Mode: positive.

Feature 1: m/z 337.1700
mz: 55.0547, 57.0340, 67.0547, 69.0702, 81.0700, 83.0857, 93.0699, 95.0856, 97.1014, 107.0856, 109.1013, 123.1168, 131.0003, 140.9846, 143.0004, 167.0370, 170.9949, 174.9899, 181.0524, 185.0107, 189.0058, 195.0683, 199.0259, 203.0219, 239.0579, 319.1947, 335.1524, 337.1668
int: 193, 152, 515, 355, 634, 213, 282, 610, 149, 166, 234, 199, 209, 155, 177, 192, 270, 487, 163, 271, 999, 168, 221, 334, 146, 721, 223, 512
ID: Small ions: 123.1168 C9H15+, 109.1013 C8H13+, 107.0856 C8H11+, 97.1014 C7H13+, 95.0856 C7H11+, 93.0699 C7H9+, 83.0857 C6H11+, 81.0700 C6H9+, 69.0702 C5H9+, 67.0547 C5H7+, 57.0340 C3H5O+, 55.0547 C4H7+. No formula scored well. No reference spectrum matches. Elutes at 6.6 min.

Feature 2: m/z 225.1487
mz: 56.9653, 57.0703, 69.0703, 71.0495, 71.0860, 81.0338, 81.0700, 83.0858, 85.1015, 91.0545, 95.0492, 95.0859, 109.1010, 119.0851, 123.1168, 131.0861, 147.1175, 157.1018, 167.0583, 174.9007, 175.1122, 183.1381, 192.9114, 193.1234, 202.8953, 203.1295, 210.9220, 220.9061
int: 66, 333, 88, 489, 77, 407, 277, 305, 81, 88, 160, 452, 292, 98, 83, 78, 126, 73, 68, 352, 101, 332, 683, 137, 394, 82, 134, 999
ann: -, C4H9+ loss of C9H12O3, C5H9+ loss of C8H12O3, C4H7O+ loss of C9H14O2, C5H11+ loss of C8H10O3, C5H5O+ loss of C8H16O2, C6H9+ loss of C7H12O3, C6H11+ loss of C7H10O3, C6H13+ loss of C7H8O3, C7H7+ loss of C6H14O3, C6H7O+ loss of C7H14O2, C7H11+ loss of C6H10O3, C8H13+ loss of C5H8O3, C9H11+ loss of C4H10O3, C9H15+ loss of C4H6O3, C10H11+ loss of C3H10O3, C11H15+ loss of C2H6O3, C12H13+ loss of CH8O3, -, -, C12H15O+ loss of CH6O2, C11H19O2+ loss of C2H2O, -, C12H17O2+ loss of CH4O, -, -, -, -
ID: Ion C13H21O3+, likely [M+H]+ of C13H20O3; structure open. A better scan would help confirm this. Elutes at 6.9 min.
Ranked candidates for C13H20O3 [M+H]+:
methyl 8-(furan-2-yl)octanoate, COC(=O)CCCCCCCc1ccco1, p=42%
1-(furan-2-yl)-6-methoxy-6-methylheptan-3-one, COC(C)(C)CCC(=O)CCc1ccco1, p=4%
something else, p=54%

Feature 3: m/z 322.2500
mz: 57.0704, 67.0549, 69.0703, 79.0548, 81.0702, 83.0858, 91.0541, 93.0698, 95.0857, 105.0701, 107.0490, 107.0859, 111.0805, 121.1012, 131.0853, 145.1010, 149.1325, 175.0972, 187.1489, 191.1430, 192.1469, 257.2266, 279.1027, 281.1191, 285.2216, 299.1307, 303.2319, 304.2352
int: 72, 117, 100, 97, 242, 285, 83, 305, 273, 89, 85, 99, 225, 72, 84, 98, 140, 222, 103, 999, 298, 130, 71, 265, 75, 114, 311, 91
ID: Small ions: 149.1325 C11H17+, 145.1010 C11H13+, 131.0853 C10H11+, 121.1012 C9H13+, 111.0805 C7H11O+, 107.0859 C8H11+, 107.0490 C7H7O+, 105.0701 C8H9+, 95.0857 C7H11+, 93.0698 C7H9+, 91.0541 C7H7+, 83.0858 C6H11+, 81.0702 C6H9+, 79.0548 C6H7+, 69.0703 C5H9+, 67.0549 C5H7+, 57.0704 C4H9+. Candidate ion formulas, none certain: C16H37NO3P+ 0.16. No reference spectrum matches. Elutes at 6.9 min.

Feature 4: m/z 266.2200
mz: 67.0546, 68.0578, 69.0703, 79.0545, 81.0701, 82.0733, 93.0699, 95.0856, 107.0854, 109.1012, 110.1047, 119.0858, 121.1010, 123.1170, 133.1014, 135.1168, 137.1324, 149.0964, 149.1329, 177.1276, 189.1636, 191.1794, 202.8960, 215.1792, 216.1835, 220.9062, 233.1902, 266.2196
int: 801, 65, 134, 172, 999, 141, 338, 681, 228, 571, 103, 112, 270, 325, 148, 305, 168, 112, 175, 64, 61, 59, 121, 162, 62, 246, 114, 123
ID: Tentative composition C17H29O2+. What was isolated is the M+1 isotope of that ion. Elutes at 6.6 min.

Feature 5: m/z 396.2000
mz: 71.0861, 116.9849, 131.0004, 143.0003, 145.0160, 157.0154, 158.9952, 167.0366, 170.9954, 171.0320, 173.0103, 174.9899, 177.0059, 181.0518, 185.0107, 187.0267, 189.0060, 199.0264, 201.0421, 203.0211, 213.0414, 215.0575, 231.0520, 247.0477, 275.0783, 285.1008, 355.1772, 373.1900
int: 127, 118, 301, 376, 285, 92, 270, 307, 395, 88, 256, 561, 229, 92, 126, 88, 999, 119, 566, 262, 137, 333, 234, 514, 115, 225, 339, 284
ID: Small ions: 71.0861 C5H11+. No formula scored well. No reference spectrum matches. Elutes at 7.2 min.

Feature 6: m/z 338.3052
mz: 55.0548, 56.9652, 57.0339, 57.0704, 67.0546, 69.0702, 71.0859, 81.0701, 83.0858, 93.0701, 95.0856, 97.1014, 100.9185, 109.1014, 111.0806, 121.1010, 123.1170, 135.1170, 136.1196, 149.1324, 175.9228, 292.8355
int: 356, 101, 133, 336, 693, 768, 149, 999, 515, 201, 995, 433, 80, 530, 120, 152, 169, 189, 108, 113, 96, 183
ann: C4H7+, -, C3H5O+, C4H9+, C5H7+, C5H9+, C5H11+, C6H9+, C6H11+, C7H9+, C7H11+, C7H13+, -, C8H13+, C7H11O+, C9H13+, C9H15+, C10H15+, -, C11H17+ loss of C10H23NO2, -, -
ID: Tentative composition C21H40NO2+. The call may need more than this one scan. Elutes at 7.0 min.

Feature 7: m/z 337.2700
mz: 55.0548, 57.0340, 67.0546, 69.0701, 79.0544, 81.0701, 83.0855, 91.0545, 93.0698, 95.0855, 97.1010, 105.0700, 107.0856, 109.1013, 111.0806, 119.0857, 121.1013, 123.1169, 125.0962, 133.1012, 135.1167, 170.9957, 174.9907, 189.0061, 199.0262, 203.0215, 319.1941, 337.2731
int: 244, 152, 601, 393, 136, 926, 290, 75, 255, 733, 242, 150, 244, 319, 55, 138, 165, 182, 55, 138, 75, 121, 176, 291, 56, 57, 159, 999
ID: Small ions: 135.1167 C10H15+, 133.1012 C10H13+, 125.0962 C8H13O+, 123.1169 C9H15+, 121.1013 C9H13+, 119.0857 C9H11+, 111.0806 C7H11O+, 109.1013 C8H13+, 107.0856 C8H11+, 105.0700 C8H9+, 97.1010 C7H13+, 95.0855 C7H11+, 93.0698 C7H9+, 91.0545 C7H7+, 83.0855 C6H11+, 81.0701 C6H9+, 79.0544 C6H7+, 69.0701 C5H9+, 67.0546 C5H7+, 57.0340 C3H5O+, 55.0548 C4H7+. No formula scored well. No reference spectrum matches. Elutes at 6.5 min.

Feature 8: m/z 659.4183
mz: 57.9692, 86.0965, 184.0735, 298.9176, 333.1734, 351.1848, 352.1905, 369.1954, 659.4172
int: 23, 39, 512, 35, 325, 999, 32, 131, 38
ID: Candidate ion formulas, none certain: C37H60N2O6P+ 0.17. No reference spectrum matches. Elutes at 6.7 min.

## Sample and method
Organism: Mus musculus
Mass spectrometer: Q Exactive
Preparation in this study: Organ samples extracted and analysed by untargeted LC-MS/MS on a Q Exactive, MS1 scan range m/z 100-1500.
This injection: sex: female; material: heart
Study: ABX 3D Mouse Plates 22-28
